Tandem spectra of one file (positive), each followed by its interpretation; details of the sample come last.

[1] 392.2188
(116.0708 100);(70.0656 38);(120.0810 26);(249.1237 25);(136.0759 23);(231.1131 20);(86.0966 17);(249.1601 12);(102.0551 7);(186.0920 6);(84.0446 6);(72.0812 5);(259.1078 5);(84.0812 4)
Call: [M+H]+ of C20H29N3O5; a weak lead is Tyr-Ile-Pro, CCC(C)C(NC(=O)C(N)Cc1ccc(O)cc1)C(=O)N1CCCC1C(=O)O or something close to it. Likely class: Carboxylic acids and derivatives. RT = 142 s.
Assigned peaks: 70.0656 = C4H8N+; 72.0812 = C4H10N+; 84.0446 = C4H6NO+; 86.0966 = C5H12N+; 102.0551 = C4H8NO2+; 116.0708 = C5H10NO2+; 120.0810 = C8H10N+; 136.0759 = C8H10NO+; 186.0920 = C12H12NO+; 231.1131 = C13H15N2O2+ (loss of C7H15NO3); 249.1237 = C13H17N2O3+ (loss of C7H13NO2); 249.1601 = C14H21N2O2+ (loss of C6H9NO3); 259.1078 = C14H15N2O3+ (loss of C6H15NO2)

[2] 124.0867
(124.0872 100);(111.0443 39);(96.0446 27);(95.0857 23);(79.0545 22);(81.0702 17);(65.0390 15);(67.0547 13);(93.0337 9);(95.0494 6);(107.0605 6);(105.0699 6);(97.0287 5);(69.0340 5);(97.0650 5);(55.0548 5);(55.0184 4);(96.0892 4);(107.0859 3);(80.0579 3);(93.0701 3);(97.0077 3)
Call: Best ion formula, uncertain: C6H10N3+. RT = 144 s

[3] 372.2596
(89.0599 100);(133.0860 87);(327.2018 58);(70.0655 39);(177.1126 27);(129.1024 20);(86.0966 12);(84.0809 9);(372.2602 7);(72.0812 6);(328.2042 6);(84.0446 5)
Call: Best ion formula, uncertain: C16H38NO8+. RT = 136 s.
Assigned peaks: 89.0599 = C4H9O2+; 133.0860 = C6H13O3+; 177.1126 = C8H17O4+ (loss of C8H21NO4); 327.2018 = C14H31O8+ (loss of C2H7N); 372.2602 = precursor

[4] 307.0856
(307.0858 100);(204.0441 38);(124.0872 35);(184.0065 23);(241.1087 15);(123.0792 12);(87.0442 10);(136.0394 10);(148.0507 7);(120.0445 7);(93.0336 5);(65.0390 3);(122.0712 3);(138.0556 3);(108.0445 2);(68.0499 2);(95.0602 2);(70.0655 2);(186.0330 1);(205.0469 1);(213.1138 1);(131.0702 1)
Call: Likely Cc1cc(C)nc(NS(=O)(=O)c2ccc(NC=O)cc2)n1 (C13H14N4O3S, [M+H]+). Likely class: Benzene and substituted derivatives. RT = 143 s.
Structure candidates for C13H14N4O3S [M+H]+, most likely first: Cc1cc(C)nc(NS(=O)(=O)c2ccc(NC=O)cc2)n1, p=0.73; not listed, p=0.27
Assigned peaks: 65.0390 = C5H5+; 68.0499 = C4H6N+; 70.0655 = C4H8N+; 87.0442 = C4H7O2+; 93.0336 = C6H5O+; 95.0602 = C5H7N2+; 108.0445 = C6H6NO+ (loss of C7H9N3O2S); 120.0445 = C7H6NO+ from *c1ccc(NC=O)cc1; 122.0712 = C6H8N3+ from *Nc1nc(C)cc(C)n1; 123.0792 = C6H9N3+•; 124.0872 = C6H10N3+ from *Nc1nc(C)cc(C)n1; 136.0394 = C7H6NO2+ (loss of C6H9N3OS); 138.0556 = C7H8NO2+ (loss of C6H7N3OS); 148.0507 = C7H6N3O+ (loss of C6H9NO2S); 184.0065 = C7H6NO3S+ from *S(=O)(=O)c1ccc(NC=O)cc1; 204.0441 = C6H10N3O3S+ (loss of C7H5N); 241.1087 = C13H13N4O+ (loss of H2O2S); 307.0858 = precursor

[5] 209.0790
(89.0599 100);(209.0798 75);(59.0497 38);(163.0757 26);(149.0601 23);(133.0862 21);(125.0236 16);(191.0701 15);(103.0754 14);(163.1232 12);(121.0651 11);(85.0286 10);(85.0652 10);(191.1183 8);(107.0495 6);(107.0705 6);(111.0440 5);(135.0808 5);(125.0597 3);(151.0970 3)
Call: Best ion formula, uncertain: C9H14NaO4+. This spectrum alone may not be enough to confirm it. RT = 145 s.
Assigned peaks: 59.0497 = C3H7O+ (loss of C6H7NaO3); 85.0286 = C4H5O2+ (loss of C5H9NaO2); 85.0652 = C5H9O+ (loss of C4H5NaO3); 89.0599 = C4H9O2+ (loss of C5H5NaO2); 103.0754 = C5H11O2+ (loss of C4H3NaO2); 107.0495 = C7H7O+ (loss of C2H7NaO3); 107.0705 = C4H11O3+ (loss of C5H3NaO); 111.0440 = C6H7O2+ (loss of C3H7NaO2); 121.0651 = C8H9O+ (loss of CH5NaO3); 125.0236 = C6H5O3+ (loss of C3H9NaO); 133.0862 = C6H13O3+ (loss of C3HNaO); 135.0808 = C9H11O+ (loss of H3NaO3); 149.0601 = C9H9O2+ (loss of H5NaO2); 209.0798 = precursor

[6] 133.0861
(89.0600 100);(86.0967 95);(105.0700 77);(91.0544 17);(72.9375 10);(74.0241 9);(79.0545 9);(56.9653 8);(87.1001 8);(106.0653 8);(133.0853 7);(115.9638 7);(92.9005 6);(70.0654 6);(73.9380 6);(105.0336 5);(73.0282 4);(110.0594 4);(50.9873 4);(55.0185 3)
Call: Fragments with one fitting formula: 89.0600 C4H9O2+, 74.0241 C2H4NO2+, 70.0654 C4H8N+. No formula scored well. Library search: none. RT = 141 s

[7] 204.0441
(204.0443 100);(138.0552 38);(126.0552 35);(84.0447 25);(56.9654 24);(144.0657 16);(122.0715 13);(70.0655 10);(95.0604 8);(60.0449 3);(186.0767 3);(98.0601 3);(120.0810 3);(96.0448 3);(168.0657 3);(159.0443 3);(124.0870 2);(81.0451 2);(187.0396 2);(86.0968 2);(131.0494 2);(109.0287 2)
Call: Best ion formula, uncertain: C6H10N3O3S+. Another ion of the same compound would help confirm this. RT = 143 s.
Assigned peaks: 60.0449 = C2H6NO+ (loss of C4H4N2O2S); 70.0655 = C4H8N+ (loss of C2H2N2O3S); 81.0451 = C4H5N2+ (loss of C2H5NO3S); 84.0447 = C4H6NO+ (loss of C2H4N2O2S); 95.0604 = C5H7N2+ (loss of CH3NO3S); 96.0448 = C5H6NO+ (loss of CH4N2O2S); 98.0601 = C5H8NO+ (loss of CH2N2O2S); 122.0715 = C6H8N3+ (loss of H2O3S); 124.0870 = C6H10N3+ (loss of SO3); 126.0552 = C6H8NO2+ (loss of H2N2OS); 144.0657 = C6H10NO3+ (loss of N2S); 204.0443 = precursor

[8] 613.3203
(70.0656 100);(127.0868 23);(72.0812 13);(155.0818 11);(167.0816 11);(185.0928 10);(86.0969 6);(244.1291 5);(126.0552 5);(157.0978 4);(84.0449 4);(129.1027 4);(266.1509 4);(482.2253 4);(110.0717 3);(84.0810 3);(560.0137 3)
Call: Best ion formula, uncertain: C27H45N6O10+. RT = 139 s.
Assigned peaks: 70.0656 = C4H8N+; 72.0812 = C4H10N+; 84.0449 = C4H6NO+; 86.0969 = C5H12N+; 126.0552 = C6H8NO2+; 127.0868 = C6H11N2O+; 155.0818 = C7H11N2O2+; 157.0978 = C7H13N2O2+; 167.0816 = C8H11N2O2+; 185.0928 = C8H13N2O3+; 244.1291 = C10H18N3O4+

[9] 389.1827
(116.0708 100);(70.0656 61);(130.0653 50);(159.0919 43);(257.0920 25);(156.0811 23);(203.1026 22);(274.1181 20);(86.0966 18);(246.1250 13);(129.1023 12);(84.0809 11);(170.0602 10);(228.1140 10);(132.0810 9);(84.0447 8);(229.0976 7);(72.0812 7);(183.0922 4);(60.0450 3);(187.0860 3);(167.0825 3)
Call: [M+H]+ of C19H24N4O5; probably NC(Cc1c[nH]c2ccccc12)C(=O)NC(CO)C(=O)N1CCCC1C(=O)O or a near isomer. RT = 144 s.
Structure candidates for C19H24N4O5 [M+H]+, most likely first: NC(Cc1c[nH]c2ccccc12)C(=O)NC(CO)C(=O)N1CCCC1C(=O)O, p=0.75; not listed, p=0.25
Assigned peaks: 70.0656 = C4H8N+; 72.0812 = C4H10N+; 84.0447 = C4H6NO+; 84.0809 = C5H10N+; 86.0966 = C5H12N+; 116.0708 = C5H10NO2+; 129.1023 = C6H13N2O+; 130.0653 = C9H8N+; 132.0810 = C9H10N+; 156.0811 = C11H10N+; 159.0919 = C10H11N2+; 170.0602 = C11H8NO+; 203.1026 = C8H15N2O4+ (loss of C11H10N2O); 228.1140 = C13H14N3O+ (loss of C6H11NO4); 229.0976 = C13H13N2O2+ (loss of C6H12N2O3); 246.1250 = C13H16N3O2+ (loss of C6H9NO3); 257.0920 = C14H13N2O3+ (loss of C5H12N2O2); 274.1181 = C14H16N3O3+ (loss of C5H9NO2)

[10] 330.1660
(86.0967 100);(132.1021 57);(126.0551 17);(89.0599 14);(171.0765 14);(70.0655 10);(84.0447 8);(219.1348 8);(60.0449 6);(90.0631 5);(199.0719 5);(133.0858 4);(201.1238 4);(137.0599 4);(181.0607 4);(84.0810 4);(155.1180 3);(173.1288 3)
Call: C14H24N3O6+; most likely C14H23N3O6 as [M+H]+. No structure assigned. Likely class: Carboxylic acids and derivatives. RT = 137 s.
Structure candidates for C14H23N3O6 [M+H]+, most likely first: CC(C)CC(NC(=O)C(CO)NC(=O)C1CCC(=O)N1)C(=O)O (in silico), p=0.07; CCC(C)C(NC(=O)C(CO)NC(=O)C1CCC(=O)N1)C(=O)O (in silico), p=0.07; not listed, p=0.86
Assigned peaks: 60.0449 = C2H6NO+; 70.0655 = C4H8N+; 84.0447 = C4H6NO+; 86.0967 = C5H12N+; 89.0599 = C4H9O2+; 126.0551 = C6H8NO2+; 132.1021 = C6H14NO2+ (loss of C8H10N2O4); 133.0858 = C6H13O3+ (loss of C8H11N3O3); 171.0765 = C7H11N2O3+ (loss of C7H13NO3); 199.0719 = C8H11N2O4+ (loss of C6H13NO2); 201.1238 = C9H17N2O3+ (loss of C5H7NO3); 219.1348 = C9H19N2O4+ (loss of C5H5NO2)

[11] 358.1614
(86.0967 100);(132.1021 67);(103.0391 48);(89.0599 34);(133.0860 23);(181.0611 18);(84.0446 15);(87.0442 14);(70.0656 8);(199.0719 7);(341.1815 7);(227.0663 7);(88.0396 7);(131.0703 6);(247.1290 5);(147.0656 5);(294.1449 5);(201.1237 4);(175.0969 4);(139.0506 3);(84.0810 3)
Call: Best ion formula, uncertain: C15H24N3O7+. RT = 137 s.
Structure candidates for C15H23N3O7 [M+H]+, most likely first: CCC(C)C(NC(=O)C(CC(=O)O)NC(=O)C1CCC(=O)N1)C(=O)O (in silico), p=0.05; CC(C)CC(NC(=O)C(CC(=O)O)NC(=O)C1CCC(=O)N1)C(=O)O (in silico), p=0.05; not listed, p=0.90
Assigned peaks: 70.0656 = C4H8N+; 84.0446 = C4H6NO+; 86.0967 = C5H12N+; 87.0442 = C4H7O2+; 88.0396 = C3H6NO2+; 89.0599 = C4H9O2+; 103.0391 = C4H7O3+; 131.0703 = C6H11O3+; 132.1021 = C6H14NO2+; 133.0860 = C6H13O3+; 147.0656 = C6H11O4+; 175.0969 = C8H15O4+ (loss of C7H9N3O3); 181.0611 = C8H9N2O3+ (loss of C7H15NO4); 199.0719 = C8H11N2O4+ (loss of C7H13NO3); 201.1237 = C9H17N2O3+ (loss of C6H7NO4); 227.0663 = C9H11N2O5+ (loss of C6H13NO2); 247.1290 = C10H19N2O5+ (loss of C5H5NO2); 294.1449 = C14H20N3O4+ (loss of CH2O2 + H2O)

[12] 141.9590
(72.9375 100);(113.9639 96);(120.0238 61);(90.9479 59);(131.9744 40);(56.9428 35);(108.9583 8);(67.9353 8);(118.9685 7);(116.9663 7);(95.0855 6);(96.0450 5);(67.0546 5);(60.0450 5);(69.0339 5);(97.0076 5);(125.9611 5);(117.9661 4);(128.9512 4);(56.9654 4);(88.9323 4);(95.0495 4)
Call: Likely inorganic or metal-containing ion. RT = 139 s

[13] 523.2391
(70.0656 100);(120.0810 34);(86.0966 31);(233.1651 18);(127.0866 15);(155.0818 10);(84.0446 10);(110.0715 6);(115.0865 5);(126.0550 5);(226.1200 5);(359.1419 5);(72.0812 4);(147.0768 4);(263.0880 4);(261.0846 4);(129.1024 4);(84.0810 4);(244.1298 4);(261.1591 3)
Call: Fragments with one fitting formula: 155.0818 C7H11N2O2+, 127.0866 C6H11N2O+, 120.0810 C8H10N+, 110.0715 C5H8N3+, 86.0966 C5H12N+, 84.0446 C4H6NO+, 70.0656 C4H8N+. No formula scored well. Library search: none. RT = 138 s

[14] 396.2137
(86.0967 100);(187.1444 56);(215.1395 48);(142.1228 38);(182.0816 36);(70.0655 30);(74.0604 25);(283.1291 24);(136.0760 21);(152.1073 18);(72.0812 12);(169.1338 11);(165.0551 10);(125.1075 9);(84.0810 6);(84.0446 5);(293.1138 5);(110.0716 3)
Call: C19H30N3O6+; most likely C19H29N3O6 as [M+H]+. No structure assigned. Likely class: Polypeptides. RT = 138 s.
Structure candidates for C19H29N3O6 [M+H]+, most likely first: Thr-Leu-Tyr, CC(C)CC(NC(=O)C(N)C(C)O)C(=O)NC(Cc1ccc(O)cc1)C(=O)O, p=0.27; Thr-Ile-Tyr, CCC(C)C(NC(=O)C(N)C(C)O)C(=O)NC(Cc1ccc(O)cc1)C(=O)O, p=0.11; not listed, p=0.62
Assigned peaks: 70.0655 = C4H8N+; 72.0812 = C4H10N+; 74.0604 = C3H8NO+; 84.0446 = C4H6NO+; 84.0810 = C5H10N+; 86.0967 = C5H12N+; 125.1075 = C7H13N2+; 136.0760 = C8H10NO+; 142.1228 = C8H16NO+; 152.1073 = C9H14NO+; 165.0551 = C9H9O3+; 169.1338 = C9H17N2O+; 182.0816 = C9H12NO3+; 187.1444 = C9H19N2O2+; 215.1395 = C10H19N2O3+ (loss of C9H11NO3); 283.1291 = C13H19N2O5+ (loss of C6H11NO); 293.1138 = C14H17N2O5+ (loss of C5H13NO)

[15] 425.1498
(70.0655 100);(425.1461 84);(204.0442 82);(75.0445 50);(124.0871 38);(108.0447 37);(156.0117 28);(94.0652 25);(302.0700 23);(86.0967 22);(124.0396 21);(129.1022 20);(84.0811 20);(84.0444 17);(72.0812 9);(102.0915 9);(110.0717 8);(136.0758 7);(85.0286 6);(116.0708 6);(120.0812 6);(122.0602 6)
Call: Tentative formulas, best first: C17H23FN6O4P+ (100% of fragment height); C18H25N4O6S+ (100% of fragment height). If right, neutral C17H22FN6O4P, [M+H]+. If C17H23FN6O4P+: assigned ions: 129.1022 C6H13N2O+, 124.0871 C6H10N3+, 102.0915 C5H12NO+, 94.0652 C6H8N+, 86.0967 C5H12N+, 84.0811 C5H10N+, 84.0444 C4H6NO+, 72.0812 C4H10N+, 70.0655 C4H8N+. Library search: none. RT = 140 s

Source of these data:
Organism or sample type: Homo sapiens
Instrument: Q Exactive
Material: saliva
Extract: 80% methanol
Time: waking
Dataset: SEED - Saliva Dataset
Accession: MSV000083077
